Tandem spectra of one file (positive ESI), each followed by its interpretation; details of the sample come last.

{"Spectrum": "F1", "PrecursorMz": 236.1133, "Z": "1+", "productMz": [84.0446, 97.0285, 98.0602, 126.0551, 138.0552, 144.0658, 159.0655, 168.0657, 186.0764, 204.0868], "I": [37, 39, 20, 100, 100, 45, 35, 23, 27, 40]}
Likely Methyl 2-acetamido-2-deoxy-glucopyranoside, COC1OC(CO)C(O)C(O)C1NC(C)=O or a close isomer (C9H17NO6, [M+H]+). Likely class: Organooxygen compounds. Eluted at 53 s.
Peak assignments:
- m/z 84.0446 C4H6NO+ loss of C5H12O5
- m/z 97.0285 C5H5O2+ loss of C4H13NO4
- m/z 98.0602 C5H8NO+ loss of C4H10O5
- m/z 126.0551 C6H8NO2+ loss of C3H10O4
- m/z 138.0552 C7H8NO2+ loss of C2H10O4
- m/z 144.0658 C6H10NO3+ loss of C3H8O3
- m/z 159.0655 C7H11O4+ loss of C2H7NO2
- m/z 168.0657 C8H10NO3+ loss of CH8O3
- m/z 186.0764 C8H12NO4+ loss of CH6O2
- m/z 204.0868 C8H14NO5+ loss of CH4O

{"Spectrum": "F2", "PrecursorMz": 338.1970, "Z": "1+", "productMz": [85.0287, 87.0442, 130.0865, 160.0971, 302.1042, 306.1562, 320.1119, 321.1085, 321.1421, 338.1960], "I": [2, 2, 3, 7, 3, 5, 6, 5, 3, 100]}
Tentative composition C18H28NO5+. This scan alone may not settle the call. Eluted at 46 s.
Peak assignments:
- m/z 85.0287 C4H5O2+
- m/z 87.0442 C4H7O2+
- m/z 130.0865 C6H12NO2+
- m/z 160.0971 C7H14NO3+ loss of C11H14O2
- m/z 338.1960 C18H28NO5+ precursor
Candidates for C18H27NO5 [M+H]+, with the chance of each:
- Propanidid, CCCOC(=O)Cc1ccc(OCC(=O)N(CC)CC)c(OC)c1, p=17%
- not listed, p=83%

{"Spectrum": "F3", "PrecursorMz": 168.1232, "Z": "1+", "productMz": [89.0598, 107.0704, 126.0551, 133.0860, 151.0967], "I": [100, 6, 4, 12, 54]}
Likely Triethylene glycol, OCCOCCOCCO (C6H14O4, [M+NH4]+). Likely class: Organooxygen compounds. Eluted at 56 s.
Peak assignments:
- m/z 89.0598 C4H9O2+ (*CCOCCO)
- m/z 107.0704 C4H11O3+ (*OCCOCCO)
- m/z 133.0860 C6H13O3+ loss of H2O + NH3
- m/z 151.0967 C6H15O4+ loss of NH3
Candidates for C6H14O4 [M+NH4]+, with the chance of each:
- Triethylene glycol, OCCOCCOCCO, p=81%
- not listed, p=19%

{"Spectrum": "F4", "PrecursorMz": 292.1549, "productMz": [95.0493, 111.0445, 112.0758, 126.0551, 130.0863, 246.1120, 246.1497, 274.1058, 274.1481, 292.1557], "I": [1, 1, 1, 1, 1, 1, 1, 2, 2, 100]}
Tentative composition C16H22NO4+. Eluted at 50 s.
Peak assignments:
- m/z 95.0493 C6H7O+ loss of C10H15NO3
- m/z 111.0445 C6H7O2+ loss of C10H15NO2
- m/z 112.0758 C6H10NO+ loss of C10H12O3
- m/z 126.0551 C6H8NO2+ loss of C10H14O2
- m/z 130.0863 C6H12NO2+ loss of C10H10O2
- m/z 246.1120 C14H16NO3+ loss of C2H6O
- m/z 246.1497 C15H20NO2+ loss of CH2O2
- m/z 292.1557 C16H22NO4+ precursor

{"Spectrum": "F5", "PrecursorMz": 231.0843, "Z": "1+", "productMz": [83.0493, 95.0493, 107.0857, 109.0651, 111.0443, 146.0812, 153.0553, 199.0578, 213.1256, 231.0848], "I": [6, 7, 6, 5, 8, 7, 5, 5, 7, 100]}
C8H16NaO6+; most likely C8H16O6 as [M+Na]+. No structure assigned. Likely class: Organooxygen compounds. This scan alone may not settle the call. Eluted at 56 s.
Peak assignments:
- m/z 83.0493 C5H7O+ loss of C3H9NaO5
- m/z 95.0493 C6H7O+ loss of C2H9NaO5
- m/z 109.0651 C7H9O+ loss of CH7NaO5
- m/z 111.0443 C6H7O2+ loss of C2H9NaO4
- m/z 153.0553 C8H9O3+ loss of H7NaO3
- m/z 199.0578 C7H12NaO5+ loss of CH4O
- m/z 231.0848 C8H16NaO6+ precursor

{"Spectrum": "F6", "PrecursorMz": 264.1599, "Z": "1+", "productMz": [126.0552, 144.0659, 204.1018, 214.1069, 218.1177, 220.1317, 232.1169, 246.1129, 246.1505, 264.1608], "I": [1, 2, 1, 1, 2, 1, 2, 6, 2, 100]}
Tentative composition C15H22NO3+. Eluted at 51 s.
Peak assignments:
- m/z 126.0552 C6H8NO2+ loss of C9H14O
- m/z 144.0659 C6H10NO3+ loss of C9H12
- m/z 204.1018 C12H14NO2+ loss of C3H8O
- m/z 218.1177 C13H16NO2+ loss of C2H6O
- m/z 264.1608 C15H22NO3+ precursor

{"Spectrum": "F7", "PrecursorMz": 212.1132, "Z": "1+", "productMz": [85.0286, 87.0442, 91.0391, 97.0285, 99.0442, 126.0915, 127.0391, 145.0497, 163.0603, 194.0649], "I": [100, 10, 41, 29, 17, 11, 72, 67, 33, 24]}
[M+NH4]+ of C7H14O6; a weak lead is Methyl beta-galactoside, COC1OC(CO)C(O)C(O)C1O or something close to it. Likely class: Organooxygen compounds. Eluted at 50 s.
Peak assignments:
- m/z 85.0286 C4H5O2+ loss of C3H13NO4
- m/z 87.0442 C4H7O2+ loss of C3H11NO4
- m/z 91.0391 C3H7O3+ loss of C4H11NO3
- m/z 97.0285 C5H5O2+ loss of C2H13NO4
- m/z 99.0442 C5H7O2+ loss of C2H11NO4
- m/z 127.0391 C6H7O3+ loss of CH11NO3
- m/z 145.0497 C6H9O4+ loss of CH9NO2
- m/z 163.0603 C6H11O5+ loss of CH7NO
Candidates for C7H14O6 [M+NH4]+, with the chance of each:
- Methyl beta-galactoside, COC1OC(CO)C(O)C(O)C1O, p=67%
- Methyl alpha-glucofuranoside, COC1OC(C(O)CO)C(O)C1O, p=5%
- methyl alpha-fructofuranoside, COC1(CO)OC(CO)C(O)C1O, p=4%
- 2-(hydroxymethyl)-5-methoxyoxane-3,4,5-triol, COC1(O)COC(CO)C(O)C1O, p=3%
- not listed, p=21%

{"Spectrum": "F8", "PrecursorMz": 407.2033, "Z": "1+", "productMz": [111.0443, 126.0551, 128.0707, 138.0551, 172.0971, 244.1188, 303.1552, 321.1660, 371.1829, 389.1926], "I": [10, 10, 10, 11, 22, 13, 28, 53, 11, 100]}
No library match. Candidate ion formulas, none certain: C17H31N2O9+ 0.73. Top candidate: [M+H]+ of C17H30N2O9. Under C17H31N2O9+: fragments: 389.1926 C17H29N2O8+, 321.1660 C13H25N2O7+, 303.1552 C13H23N2O6+, 244.1188 C11H18NO5+, 172.0971 C8H14NO3+, 138.0551 C7H8NO2+, 128.0707 C6H10NO2+, 126.0551 C6H8NO2+, 111.0443 C6H7O2+. Neutral losses: H2O to 389.1926, 2 H2O to 371.1829. Eluted at 48 s.

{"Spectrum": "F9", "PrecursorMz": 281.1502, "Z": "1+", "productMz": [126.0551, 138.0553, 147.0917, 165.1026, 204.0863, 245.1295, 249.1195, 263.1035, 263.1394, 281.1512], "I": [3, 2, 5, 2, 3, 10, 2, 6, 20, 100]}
Ion formula C14H21N2O4+; adduct and structure open. This scan alone may not settle the call. Eluted at 47 s.
Peak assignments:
- m/z 126.0551 C6H8NO2+ loss of C8H13NO2
- m/z 138.0553 C7H8NO2+ loss of C7H13NO2
- m/z 147.0917 C9H11N2+ loss of C5H10O4
- m/z 165.1026 C9H13N2O+ loss of C5H8O3
- m/z 245.1295 C14H17N2O2+ loss of 2 H2O
- m/z 263.1394 C14H19N2O3+ loss of H2O
- m/z 281.1512 C14H21N2O4+ precursor

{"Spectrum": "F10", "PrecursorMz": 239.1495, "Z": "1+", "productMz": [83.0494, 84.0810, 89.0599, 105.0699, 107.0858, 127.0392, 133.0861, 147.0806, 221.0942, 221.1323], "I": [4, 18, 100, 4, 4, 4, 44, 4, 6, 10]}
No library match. No confident formula. Low-mass fragments fit 133.0861 C6H13O3+, 89.0599 C4H9O2+, 84.0810 C5H10N+. Eluted at 46 s.

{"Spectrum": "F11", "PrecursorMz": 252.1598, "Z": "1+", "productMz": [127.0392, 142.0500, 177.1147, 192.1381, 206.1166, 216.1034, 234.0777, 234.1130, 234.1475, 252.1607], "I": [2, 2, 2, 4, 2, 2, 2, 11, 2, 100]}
Tentative composition C14H22NO3+. This scan alone may not settle the call. Eluted at 49 s.

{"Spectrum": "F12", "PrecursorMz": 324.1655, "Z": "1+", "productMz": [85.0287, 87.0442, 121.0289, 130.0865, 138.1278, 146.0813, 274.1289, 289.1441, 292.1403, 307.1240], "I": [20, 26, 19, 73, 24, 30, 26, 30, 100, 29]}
Tentative composition C13H26NO8+. Eluted at 53 s.
Peak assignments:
- m/z 85.0287 C4H5O2+
- m/z 87.0442 C4H7O2+
- m/z 121.0289 C7H5O2+
- m/z 130.0865 C6H12NO2+ loss of C7H14O6
- m/z 138.1278 C9H16N+ loss of C4H10O8
- m/z 146.0813 C6H12NO3+ loss of C7H14O5
- m/z 274.1289 C12H20NO6+ loss of CH6O2
- m/z 292.1403 C12H22NO7+ loss of CH4O
Candidates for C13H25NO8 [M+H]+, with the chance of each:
- beta-Tyvp-(1->3)-GalpN-OMe, COC1OC(CO)C(O)C(OC2OC(C)C(O)CC2O)C1N, p=15%
- not listed, p=85%

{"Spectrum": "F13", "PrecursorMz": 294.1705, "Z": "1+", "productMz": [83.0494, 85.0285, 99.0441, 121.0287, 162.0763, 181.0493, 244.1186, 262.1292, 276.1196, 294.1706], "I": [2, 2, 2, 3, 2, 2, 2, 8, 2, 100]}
Tentative composition C16H24NO4+. Eluted at 48 s.
Peak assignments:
- m/z 83.0494 C5H7O+
- m/z 85.0285 C4H5O2+
- m/z 99.0441 C5H7O2+ loss of C11H17NO2
- m/z 121.0287 C7H5O2+ loss of C9H19NO2
- m/z 162.0763 C6H12NO4+ loss of C10H12
- m/z 181.0493 C9H9O4+ loss of C7H15N
- m/z 294.1706 C16H24NO4+ precursor

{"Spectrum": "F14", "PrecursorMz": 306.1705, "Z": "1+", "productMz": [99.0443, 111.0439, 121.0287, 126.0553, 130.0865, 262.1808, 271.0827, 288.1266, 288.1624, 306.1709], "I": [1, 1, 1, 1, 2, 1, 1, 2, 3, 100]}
Tentative composition C17H24NO4+. This scan alone may not settle the call. Eluted at 51 s.
Peak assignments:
- m/z 99.0443 C5H7O2+
- m/z 111.0439 C6H7O2+ loss of C11H17NO2
- m/z 121.0287 C7H5O2+ loss of C10H19NO2
- m/z 126.0553 C6H8NO2+ loss of C11H16O2
- m/z 130.0865 C6H12NO2+ loss of C11H12O2
- m/z 262.1808 C16H24NO2+ loss of CO2
- m/z 306.1709 C17H24NO4+ precursor

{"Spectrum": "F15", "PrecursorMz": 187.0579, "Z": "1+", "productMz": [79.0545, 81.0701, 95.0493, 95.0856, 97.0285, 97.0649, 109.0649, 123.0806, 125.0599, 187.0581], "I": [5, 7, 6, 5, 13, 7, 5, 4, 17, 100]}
Ion formula C6H12NaO5+; adduct and structure open. This scan alone may not settle the call. Eluted at 53 s.

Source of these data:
Source given for the study: environmental samples
Instrument: Q Exactive
Study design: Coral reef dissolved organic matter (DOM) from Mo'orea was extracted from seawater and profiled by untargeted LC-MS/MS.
Material: seawater DOM (PPL extract)
Setting: coral reef, Mo'orea
Method: Q Exactive LC-MS/MS, PPL extract
Data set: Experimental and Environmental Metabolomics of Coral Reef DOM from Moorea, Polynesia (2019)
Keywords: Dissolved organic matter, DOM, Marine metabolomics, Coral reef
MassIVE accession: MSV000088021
